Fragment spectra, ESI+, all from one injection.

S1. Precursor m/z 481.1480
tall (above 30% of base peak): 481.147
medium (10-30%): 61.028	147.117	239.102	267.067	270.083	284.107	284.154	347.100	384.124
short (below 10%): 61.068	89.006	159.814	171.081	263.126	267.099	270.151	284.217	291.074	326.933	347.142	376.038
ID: Ion formula probably C21H30KO10+. This ion alone may not settle the call. tR 54 s.

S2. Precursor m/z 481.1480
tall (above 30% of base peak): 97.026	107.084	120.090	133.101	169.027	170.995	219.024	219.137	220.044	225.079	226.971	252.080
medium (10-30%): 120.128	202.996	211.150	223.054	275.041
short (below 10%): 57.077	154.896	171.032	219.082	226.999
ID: Ion formula probably C21H30KO10+. This ion alone may not settle the call. Some main peaks are unassigned, so the spectrum may be mixed. tR 54 s.

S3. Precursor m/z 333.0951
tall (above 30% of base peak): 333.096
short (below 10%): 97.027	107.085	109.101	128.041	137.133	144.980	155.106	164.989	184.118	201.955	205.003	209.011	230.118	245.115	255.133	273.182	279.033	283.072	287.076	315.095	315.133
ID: Low-mass fragments fit 109.101 C8H13+, 107.085 C8H11+. tR 56 s.

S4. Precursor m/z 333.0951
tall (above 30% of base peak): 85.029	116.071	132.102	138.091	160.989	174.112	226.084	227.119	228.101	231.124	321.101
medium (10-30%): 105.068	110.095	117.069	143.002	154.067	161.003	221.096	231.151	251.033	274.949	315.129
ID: Low-mass fragments fit 116.071 C5H10NO2+, 85.029 C4H5O2+. tR 56 s.

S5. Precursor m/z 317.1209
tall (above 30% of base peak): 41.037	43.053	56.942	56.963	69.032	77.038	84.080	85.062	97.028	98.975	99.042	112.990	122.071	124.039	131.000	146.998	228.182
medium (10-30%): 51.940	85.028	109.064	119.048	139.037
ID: Low-mass fragments fit 85.028 C4H5O2+, 84.080 C5H10N+, 77.038 C6H5+, 43.053 C3H7+. Often a marker: 84.080 (lysine or pipecolate immonium); isomers are possible. tR 56 s.

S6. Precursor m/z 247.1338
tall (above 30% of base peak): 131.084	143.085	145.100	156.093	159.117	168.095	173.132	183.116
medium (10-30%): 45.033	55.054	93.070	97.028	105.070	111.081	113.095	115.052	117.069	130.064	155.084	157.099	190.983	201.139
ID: Ion C15H19O3+, likely [M+H]+ of C15H18O3; structure open. tR 58 s.
Peak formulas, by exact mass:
  45.033: C2H5O+
  55.054: C4H7+ (C11H12O3 lost)
  93.070: C7H9+ (C8H10O3 lost)
  97.028: C5H5O2+ (C10H14O lost)
  105.070: C8H9+ (C7H10O3 lost)
  111.081: C7H11O+ (C8H8O2 lost)
  113.095: C7H13O+ (C8H6O2 lost)
  117.069: C9H9+ (C6H10O3 lost)
  131.084: C10H11+ (C5H8O3 lost)
  143.085: C11H11+ (C4H8O3 lost)
  145.100: C11H13+ (C4H6O3 lost)
  155.084: C12H11+ (C3H8O3 lost)
  156.093: C12H12+•
  159.117: C12H15+ (C3H4O3 lost)
  173.132: C13H17+ (C2H2O3 lost)
  183.116: C14H15+ (CH2O2 + H2O lost)
Chance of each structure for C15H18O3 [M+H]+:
  Leucodin, CC1=CC(=O)C2=C(C)CCC3C(C)C(=O)OC3C12: 14%
  C=C1C(=O)OC2C1CC(C)(C=O)C1CC=C(C)C21: 3%
  other: 83%

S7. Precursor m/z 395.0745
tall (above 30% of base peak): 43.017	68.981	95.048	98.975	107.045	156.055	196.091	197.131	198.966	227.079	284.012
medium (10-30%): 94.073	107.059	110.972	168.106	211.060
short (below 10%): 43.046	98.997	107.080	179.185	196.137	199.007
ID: Low-mass fragments fit 156.055 C9H6N3+, 43.017 C2H3O+. tR 58 s.

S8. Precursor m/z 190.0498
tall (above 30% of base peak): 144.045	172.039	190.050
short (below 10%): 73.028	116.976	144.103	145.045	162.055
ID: [M+H]+ of C10H7NO3, probably Kynurenic acid, O=C(O)c1cc(=O)c2ccccc2[nH]1. tR 59 s.
Peak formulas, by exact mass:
  144.045: C9H6NO+ (CH2O2 lost)
  162.055: C9H8NO2+ (CO lost)
  172.039: C10H6NO2+ (H2O lost)
  190.050: C10H8NO3+ (precursor)
Chance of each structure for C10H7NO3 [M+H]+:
  Kynurenic acid, O=C(O)c1cc(=O)c2ccccc2[nH]1: 78%
  8-hydroxy-2-quinolinecarboxylic acid, O=C(O)c1ccc2cccc(O)c2n1: 4%
  other: 18%

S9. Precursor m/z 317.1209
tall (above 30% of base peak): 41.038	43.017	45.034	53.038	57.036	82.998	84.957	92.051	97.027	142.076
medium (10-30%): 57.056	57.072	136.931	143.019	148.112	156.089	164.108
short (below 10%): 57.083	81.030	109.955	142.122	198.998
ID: Ion formula probably C12H22NaO8+. This scan alone may not settle the call. tR 59 s.
Peak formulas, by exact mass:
  41.038: C3H5+
  43.017: C2H3O+
  45.034: C2H5O+
  53.038: C4H5+
  81.030: C3H6NaO+
  82.998: H3O5+
  97.027: C5H5O2+
  142.076: C11H10+•
  143.019: C2H7O7+ (C10H15NaO lost)

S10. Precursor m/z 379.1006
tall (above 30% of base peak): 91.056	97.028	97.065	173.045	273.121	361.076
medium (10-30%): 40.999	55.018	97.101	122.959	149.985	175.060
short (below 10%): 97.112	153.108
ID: Ion C16H20NaO9+, likely [M+Na]+ of C16H20O9; structure open. This scan alone may not settle the call. tR 60 s.
Peak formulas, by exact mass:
  40.999: H2NaO+
  55.018: C3H3O+
  97.028: C5H5O2+
  97.065: C6H9O+
  97.101: C7H13+
  173.045: C7H9O5+
  175.060: C7H11O5+

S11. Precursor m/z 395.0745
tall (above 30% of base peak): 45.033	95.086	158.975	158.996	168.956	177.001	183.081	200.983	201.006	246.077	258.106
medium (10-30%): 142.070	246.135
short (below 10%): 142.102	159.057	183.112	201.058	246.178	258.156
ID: Low-mass fragments fit 95.086 C7H11+, 45.033 C2H5O+. tR 60 s.

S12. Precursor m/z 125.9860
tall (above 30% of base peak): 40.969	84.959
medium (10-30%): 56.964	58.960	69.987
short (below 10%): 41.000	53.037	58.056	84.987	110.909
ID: Likely inorganic or metal-containing ion. tR 61 s.

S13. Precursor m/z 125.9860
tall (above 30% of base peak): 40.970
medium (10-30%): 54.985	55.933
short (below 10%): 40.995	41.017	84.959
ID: Likely inorganic or metal-containing ion. tR 61 s.

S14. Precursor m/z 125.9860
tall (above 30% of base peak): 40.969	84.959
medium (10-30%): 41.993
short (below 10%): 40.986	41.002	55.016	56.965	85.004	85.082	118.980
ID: Likely inorganic or metal-containing ion. tR 63 s.

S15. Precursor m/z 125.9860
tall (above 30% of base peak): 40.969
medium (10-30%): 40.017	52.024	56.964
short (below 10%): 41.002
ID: Likely inorganic or metal-containing ion. tR 63 s.

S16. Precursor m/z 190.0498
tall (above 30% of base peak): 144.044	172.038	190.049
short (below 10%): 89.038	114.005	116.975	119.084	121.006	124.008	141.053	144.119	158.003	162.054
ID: [M+H]+ of C10H7NO3, probably Kynurenic acid, O=C(O)c1cc(=O)c2ccccc2[nH]1. tR 63 s.
Peak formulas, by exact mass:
  144.044: C9H6NO+ (CH2O2 lost)
  162.054: C9H8NO2+ (CO lost)
  172.038: C10H6NO2+ (H2O lost)
  190.049: C10H8NO3+ (precursor)
Chance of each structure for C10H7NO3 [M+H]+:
  Kynurenic acid, O=C(O)c1cc(=O)c2ccccc2[nH]1: 77%
  8-hydroxy-2-quinolinecarboxylic acid, O=C(O)c1ccc2cccc(O)c2n1: 4%
  other: 19%

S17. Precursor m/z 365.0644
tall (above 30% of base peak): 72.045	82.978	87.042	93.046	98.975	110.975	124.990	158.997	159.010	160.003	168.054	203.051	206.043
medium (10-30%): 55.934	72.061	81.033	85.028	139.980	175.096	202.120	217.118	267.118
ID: Low-mass fragments fit 85.028 C4H5O2+, 72.045 C3H6NO+. Candidate ion formulas, none certain: C12H17N2O9S+ (score 0.35, explains 83%). tR 64 s.

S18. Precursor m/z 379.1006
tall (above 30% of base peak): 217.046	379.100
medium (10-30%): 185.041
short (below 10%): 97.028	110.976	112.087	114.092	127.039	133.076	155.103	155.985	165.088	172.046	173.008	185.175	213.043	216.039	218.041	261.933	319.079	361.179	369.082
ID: Ion formula probably C16H20NaO9+. This scan alone may not settle the call. tR 65 s.
Peak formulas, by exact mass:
  97.028: C5H5O2+
  127.039: C6H7O3+
  165.088: C8H14NaO2+
  173.008: C6H5O6+
  185.041: C6H10NaO5+ (C10H10O4 lost)
  216.039: C10H9NaO4+•
  217.046: C10H10NaO4+ (C6H10O5 lost)
  319.079: C14H16NaO7+ (C2H4O2 lost)
  379.100: C16H20NaO9+ (precursor)

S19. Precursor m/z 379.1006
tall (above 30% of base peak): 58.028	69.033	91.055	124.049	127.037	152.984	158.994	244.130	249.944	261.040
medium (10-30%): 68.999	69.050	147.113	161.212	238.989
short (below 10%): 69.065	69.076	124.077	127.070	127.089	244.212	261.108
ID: Ion formula probably C16H20NaO9+. This scan alone may not settle the call. tR 65 s.

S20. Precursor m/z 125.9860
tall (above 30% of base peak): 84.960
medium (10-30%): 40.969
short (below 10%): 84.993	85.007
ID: Likely inorganic or metal-containing ion. tR 65 s.

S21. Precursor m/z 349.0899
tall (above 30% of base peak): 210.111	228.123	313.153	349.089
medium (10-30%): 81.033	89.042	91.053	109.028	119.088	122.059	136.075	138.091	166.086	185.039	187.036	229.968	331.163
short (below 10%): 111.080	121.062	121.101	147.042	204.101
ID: The ion is C15H18NaO8+. This scan alone may not settle the call. Some main peaks are unassigned, so the spectrum may be mixed. tR 65 s.

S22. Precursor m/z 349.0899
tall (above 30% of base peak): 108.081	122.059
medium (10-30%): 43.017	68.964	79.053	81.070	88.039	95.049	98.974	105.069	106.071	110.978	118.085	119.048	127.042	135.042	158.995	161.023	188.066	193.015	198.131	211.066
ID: Ion formula probably C15H18NaO8+. This scan alone may not settle the call. Some main peaks are unassigned, so the spectrum may be mixed. tR 65 s.

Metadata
Source: Thapsia garganica
Preparation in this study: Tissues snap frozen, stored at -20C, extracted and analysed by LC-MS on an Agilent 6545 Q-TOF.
Project: Thapsia Chemical Defense
Tags: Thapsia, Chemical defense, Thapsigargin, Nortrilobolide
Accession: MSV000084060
